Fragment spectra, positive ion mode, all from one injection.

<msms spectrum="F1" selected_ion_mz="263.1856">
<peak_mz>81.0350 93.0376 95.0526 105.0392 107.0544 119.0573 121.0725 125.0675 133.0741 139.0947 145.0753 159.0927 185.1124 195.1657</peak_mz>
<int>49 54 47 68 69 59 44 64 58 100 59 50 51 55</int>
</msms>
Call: No confident formula. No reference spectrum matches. RT = 3.9 min

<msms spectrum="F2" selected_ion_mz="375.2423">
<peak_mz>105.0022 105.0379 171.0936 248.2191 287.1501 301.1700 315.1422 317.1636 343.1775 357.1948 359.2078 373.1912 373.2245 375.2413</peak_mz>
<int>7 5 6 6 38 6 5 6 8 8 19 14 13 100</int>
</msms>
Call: No confident formula. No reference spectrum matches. RT = 4.0 min

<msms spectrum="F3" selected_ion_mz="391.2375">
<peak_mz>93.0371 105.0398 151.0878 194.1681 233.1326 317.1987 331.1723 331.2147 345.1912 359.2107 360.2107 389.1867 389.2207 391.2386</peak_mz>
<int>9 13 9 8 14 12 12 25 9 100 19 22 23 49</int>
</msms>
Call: Mass differences fit CH4O to 359.2107, C2H4O2 to 331.2147. No confident formula. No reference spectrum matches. RT = 4.0 min

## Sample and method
Organism or sample type: Sarcophyton trocheliophorum
Mass spectrometer: maXis
Method: C18 reverse phase, ESI positive, maXis
Extract: dichloromethane-methanol (1:1)
Material: soft coral tissue, dried
Latitude and longitude as deposited: 7.54 N, 134.47 E
Project: Sarcophyton coral samples from Palau
Keywords: coral
